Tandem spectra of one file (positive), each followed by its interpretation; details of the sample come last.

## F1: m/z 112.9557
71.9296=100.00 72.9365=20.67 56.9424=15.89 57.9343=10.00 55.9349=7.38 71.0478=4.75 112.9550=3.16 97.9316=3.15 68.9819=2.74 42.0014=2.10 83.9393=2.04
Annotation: Reads as inorganic or metal-containing ion. Estimated probability 0.80.

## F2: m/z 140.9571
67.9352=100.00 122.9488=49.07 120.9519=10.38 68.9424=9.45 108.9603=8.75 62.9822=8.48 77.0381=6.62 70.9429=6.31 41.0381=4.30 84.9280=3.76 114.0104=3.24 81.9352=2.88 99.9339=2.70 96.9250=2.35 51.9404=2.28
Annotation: Reads as inorganic or metal-containing ion. Estimated probability 0.80.

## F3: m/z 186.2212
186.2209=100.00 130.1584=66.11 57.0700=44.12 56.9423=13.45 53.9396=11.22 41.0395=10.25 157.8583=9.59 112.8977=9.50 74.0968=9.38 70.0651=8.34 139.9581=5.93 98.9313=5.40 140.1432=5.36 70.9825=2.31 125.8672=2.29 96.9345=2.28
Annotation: Ion formula probably C12H28N+. This spectrum alone may not be enough to confirm it. Estimated probability 0.63.
Assigned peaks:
  m/z 186.2209 C12H28N+ (precursor)
  m/z 130.1584 C8H20N+ loss of C4H8
  m/z 74.0968 C4H12N+
  m/z 57.0700 C4H9+
  m/z 41.0395 C3H5+

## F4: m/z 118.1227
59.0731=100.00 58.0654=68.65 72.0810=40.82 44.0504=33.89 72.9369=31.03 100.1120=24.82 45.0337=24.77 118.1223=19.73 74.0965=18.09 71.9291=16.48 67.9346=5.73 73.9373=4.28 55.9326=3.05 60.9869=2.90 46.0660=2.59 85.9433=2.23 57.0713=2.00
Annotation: Likely N,N-Diethylethanolamine, CCN(CC)CCO (C6H15NO, [M+H]+). Estimated probability 0.83.
Assigned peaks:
  m/z 118.1223 C6H16NO+ (precursor)
  m/z 100.1120 C6H14N+ loss of H2O
  m/z 74.0965 C4H12N+ loss of C2H4O
  m/z 72.0810 C4H10N+ loss of C2H6O
  m/z 58.0654 C3H8N+ loss of C3H8O
  m/z 45.0337 C2H5O+ loss of C4H11N
Candidates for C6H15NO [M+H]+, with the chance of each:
  N,N-Diethylethanolamine, CCN(CC)CCO 0.83
  other 0.17

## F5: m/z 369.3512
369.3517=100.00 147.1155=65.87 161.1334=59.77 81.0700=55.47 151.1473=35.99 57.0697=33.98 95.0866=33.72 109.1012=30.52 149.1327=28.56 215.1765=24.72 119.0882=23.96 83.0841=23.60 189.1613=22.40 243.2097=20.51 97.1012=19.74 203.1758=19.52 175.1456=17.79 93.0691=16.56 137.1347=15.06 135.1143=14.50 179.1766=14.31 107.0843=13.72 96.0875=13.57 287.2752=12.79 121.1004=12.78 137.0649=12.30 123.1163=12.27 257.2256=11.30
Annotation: Ion formula C27H45+; adduct and structure open.

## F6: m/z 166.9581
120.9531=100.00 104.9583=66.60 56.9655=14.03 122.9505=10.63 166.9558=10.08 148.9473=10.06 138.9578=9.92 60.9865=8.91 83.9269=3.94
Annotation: Reads as inorganic or metal-containing ion. Estimated probability 0.80.

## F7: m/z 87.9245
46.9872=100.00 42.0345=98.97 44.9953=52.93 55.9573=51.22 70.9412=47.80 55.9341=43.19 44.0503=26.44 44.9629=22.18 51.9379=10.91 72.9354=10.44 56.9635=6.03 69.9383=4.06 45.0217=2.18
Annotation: Reads as inorganic or metal-containing ion. Estimated probability 0.80.

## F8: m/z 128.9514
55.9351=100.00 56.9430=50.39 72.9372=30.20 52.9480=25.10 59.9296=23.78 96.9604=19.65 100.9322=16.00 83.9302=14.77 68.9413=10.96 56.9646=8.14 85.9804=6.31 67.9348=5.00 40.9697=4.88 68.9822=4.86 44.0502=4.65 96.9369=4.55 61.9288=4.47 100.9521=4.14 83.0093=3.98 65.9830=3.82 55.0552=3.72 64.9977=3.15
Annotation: Reads as inorganic or metal-containing ion. Estimated probability 0.80.

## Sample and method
Sample origin: Homo sapiens
Instrument: 6545 Q-TOF LC/MS
Study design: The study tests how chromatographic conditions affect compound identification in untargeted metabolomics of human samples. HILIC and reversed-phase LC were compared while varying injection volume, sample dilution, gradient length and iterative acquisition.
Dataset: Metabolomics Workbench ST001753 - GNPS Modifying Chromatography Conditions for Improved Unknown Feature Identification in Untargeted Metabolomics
Keywords: GNPS
